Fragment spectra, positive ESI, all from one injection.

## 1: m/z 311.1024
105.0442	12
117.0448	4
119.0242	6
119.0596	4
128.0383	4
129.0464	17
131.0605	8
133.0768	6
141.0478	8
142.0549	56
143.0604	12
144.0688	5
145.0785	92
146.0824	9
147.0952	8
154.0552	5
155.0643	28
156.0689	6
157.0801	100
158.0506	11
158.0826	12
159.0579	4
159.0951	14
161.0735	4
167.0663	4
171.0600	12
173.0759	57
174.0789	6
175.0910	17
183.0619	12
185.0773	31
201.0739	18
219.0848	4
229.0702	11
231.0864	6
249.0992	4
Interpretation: Low-mass fragments fit 131.0605 C8H7N2+, 105.0442 C6H5N2+. Formula: undetermined. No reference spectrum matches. RT = 142 s

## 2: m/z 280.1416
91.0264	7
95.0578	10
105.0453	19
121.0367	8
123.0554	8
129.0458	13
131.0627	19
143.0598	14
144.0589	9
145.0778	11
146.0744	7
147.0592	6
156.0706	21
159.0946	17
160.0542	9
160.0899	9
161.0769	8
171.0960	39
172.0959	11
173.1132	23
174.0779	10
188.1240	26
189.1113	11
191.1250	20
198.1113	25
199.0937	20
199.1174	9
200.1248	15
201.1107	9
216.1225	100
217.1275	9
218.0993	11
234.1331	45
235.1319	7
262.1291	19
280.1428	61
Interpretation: Low-mass fragments fit 143.0598 C9H7N2+, 123.0554 C6H7N2O+. Formula: undetermined. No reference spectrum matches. RT = 163 s

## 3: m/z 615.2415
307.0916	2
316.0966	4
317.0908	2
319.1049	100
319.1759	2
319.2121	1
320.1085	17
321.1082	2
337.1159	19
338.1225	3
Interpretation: Formula candidates: C27H39N2O14+ (score 0.42, explains 100%). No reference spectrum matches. RT = 144 s

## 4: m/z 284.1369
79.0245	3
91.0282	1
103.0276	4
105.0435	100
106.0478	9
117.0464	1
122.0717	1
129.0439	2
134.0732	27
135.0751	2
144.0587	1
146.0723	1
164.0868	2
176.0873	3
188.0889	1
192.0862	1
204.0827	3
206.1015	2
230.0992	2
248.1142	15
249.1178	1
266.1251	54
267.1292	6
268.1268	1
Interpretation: Losses from the precursor: H2O to 266.1251, 2 H2O to 248.1142. Formula: undetermined. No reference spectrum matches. RT = 46 s

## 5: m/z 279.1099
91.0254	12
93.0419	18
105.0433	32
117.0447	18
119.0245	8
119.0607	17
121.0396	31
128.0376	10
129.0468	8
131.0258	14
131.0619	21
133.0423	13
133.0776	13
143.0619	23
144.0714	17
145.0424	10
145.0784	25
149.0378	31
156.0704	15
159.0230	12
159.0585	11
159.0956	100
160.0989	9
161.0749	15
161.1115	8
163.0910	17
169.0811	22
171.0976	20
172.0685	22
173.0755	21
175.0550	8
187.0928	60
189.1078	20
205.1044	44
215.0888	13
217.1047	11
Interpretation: Best ion formula, uncertain: C12H15N4O4+. This scan alone may not settle the call. Some main peaks are unassigned, so the spectrum may be mixed. RT = 199 s

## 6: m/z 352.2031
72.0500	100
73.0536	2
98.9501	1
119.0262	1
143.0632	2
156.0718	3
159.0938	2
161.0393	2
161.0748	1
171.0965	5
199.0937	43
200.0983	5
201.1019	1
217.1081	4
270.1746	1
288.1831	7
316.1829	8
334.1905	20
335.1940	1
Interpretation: Best ion formula, uncertain: C21H26N3O2+. This ion alone may not settle the call. Some main peaks are unassigned, so the spectrum may be mixed. RT = 196 s

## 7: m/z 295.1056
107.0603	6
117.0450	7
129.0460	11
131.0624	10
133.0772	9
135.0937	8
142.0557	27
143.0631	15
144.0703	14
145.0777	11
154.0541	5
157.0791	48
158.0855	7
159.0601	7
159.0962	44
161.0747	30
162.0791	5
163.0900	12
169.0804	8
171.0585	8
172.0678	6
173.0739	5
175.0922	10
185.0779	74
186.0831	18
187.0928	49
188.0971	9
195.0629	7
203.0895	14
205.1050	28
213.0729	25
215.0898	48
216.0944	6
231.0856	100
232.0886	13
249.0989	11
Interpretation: Losses from the precursor: CH2O2 to 249.0989. Low-mass fragments fit 117.0450 C7H5N2+, 107.0603 C6H7N2+. Formula: undetermined. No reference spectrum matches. RT = 206 s

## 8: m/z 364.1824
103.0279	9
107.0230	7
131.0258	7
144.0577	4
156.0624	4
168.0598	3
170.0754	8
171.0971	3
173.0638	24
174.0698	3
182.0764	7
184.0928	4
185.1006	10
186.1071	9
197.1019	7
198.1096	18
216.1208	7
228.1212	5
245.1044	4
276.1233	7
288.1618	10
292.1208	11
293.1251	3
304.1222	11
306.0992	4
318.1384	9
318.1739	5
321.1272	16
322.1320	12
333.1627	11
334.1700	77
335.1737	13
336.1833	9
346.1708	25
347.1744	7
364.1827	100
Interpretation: Losses from the precursor: H2O to 346.1708, CH2O to 334.1700, C2H6O to 318.1384. Formula: undetermined. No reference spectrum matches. RT = 202 s

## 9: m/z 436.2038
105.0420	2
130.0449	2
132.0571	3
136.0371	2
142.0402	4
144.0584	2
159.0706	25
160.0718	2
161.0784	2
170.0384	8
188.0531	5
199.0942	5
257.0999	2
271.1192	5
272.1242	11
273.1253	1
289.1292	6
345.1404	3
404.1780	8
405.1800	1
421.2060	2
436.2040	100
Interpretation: Losses from the precursor: CH4O to 404.1780, C3H9NO2 to 345.1404. Formula: undetermined. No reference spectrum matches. RT = 226 s

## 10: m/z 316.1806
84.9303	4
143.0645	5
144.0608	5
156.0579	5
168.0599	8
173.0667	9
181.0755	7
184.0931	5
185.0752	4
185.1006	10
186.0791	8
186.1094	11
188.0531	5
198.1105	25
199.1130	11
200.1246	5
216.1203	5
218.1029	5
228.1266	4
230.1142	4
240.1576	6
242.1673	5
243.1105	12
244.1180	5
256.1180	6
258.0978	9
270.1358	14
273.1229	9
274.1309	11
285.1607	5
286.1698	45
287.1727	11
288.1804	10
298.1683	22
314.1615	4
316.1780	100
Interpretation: Losses from the precursor: H2O to 298.1683, CH2O to 286.1698. Formula: undetermined. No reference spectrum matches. RT = 239 s

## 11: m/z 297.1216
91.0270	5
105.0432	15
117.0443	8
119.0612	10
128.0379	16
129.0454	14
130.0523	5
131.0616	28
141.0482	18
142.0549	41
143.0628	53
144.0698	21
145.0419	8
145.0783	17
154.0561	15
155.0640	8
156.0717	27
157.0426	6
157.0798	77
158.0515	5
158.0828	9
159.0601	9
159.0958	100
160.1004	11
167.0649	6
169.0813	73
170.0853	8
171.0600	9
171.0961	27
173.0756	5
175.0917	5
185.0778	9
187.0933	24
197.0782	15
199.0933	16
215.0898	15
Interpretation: Best ion formula, uncertain: C15H18N2NaO3+. This ion alone may not settle the call. Some main peaks are unassigned, so the spectrum may be mixed. RT = 142 s

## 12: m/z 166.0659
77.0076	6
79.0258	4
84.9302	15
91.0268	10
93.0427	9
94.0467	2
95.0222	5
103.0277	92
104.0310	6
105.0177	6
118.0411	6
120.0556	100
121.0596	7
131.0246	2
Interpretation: Formula: undetermined. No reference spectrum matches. RT = 38 s

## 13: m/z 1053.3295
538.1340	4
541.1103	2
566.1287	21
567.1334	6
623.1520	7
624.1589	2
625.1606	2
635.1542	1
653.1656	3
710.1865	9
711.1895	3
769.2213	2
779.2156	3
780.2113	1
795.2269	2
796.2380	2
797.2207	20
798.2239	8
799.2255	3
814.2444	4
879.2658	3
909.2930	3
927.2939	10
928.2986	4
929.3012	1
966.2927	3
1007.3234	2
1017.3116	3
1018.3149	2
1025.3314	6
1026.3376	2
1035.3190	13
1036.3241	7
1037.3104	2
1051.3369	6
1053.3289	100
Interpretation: Losses from the precursor: H2O to 1035.3190, CO to 1025.3314. Formula: undetermined. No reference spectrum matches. RT = 173 s

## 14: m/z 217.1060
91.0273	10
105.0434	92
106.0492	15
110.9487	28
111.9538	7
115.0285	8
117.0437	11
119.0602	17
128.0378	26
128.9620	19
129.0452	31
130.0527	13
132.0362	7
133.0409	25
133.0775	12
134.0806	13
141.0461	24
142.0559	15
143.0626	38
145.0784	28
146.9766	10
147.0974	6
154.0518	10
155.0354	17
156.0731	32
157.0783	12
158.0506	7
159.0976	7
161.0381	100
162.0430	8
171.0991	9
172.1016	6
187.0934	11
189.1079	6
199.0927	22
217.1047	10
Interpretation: Low-mass fragments fit 119.0602 C7H7N2+. Formula: undetermined. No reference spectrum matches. RT = 211 s

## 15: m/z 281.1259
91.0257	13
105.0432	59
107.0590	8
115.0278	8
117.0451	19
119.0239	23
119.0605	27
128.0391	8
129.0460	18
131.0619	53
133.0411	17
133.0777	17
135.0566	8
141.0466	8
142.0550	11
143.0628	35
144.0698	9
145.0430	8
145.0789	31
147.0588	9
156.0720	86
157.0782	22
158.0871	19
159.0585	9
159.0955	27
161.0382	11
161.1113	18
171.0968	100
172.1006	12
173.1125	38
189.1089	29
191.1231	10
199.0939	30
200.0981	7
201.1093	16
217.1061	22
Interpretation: Low-mass fragments fit 119.0605 C7H7N2+, 117.0451 C7H5N2+. Formula: undetermined. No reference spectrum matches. RT = 197 s

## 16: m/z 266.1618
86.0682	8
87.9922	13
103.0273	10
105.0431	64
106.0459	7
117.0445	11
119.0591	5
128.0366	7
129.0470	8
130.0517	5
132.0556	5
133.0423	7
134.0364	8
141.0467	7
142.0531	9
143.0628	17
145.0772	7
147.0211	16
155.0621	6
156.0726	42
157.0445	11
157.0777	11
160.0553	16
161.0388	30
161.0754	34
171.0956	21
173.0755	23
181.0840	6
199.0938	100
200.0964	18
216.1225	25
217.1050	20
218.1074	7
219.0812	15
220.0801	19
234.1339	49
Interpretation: Losses from the precursor: CH4O to 234.1339. Low-mass fragments fit 132.0556 C7H6N3+, 117.0445 C7H5N2+. Formula: undetermined. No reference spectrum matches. RT = 166 s

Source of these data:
Species: Schizophyllum commune
Acquired on: impact HD
Setting: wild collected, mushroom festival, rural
Material: mushroom fruiting body tissue
Extract: methanol
Title: Mount Pisgah Mushrooms 2019 Samples
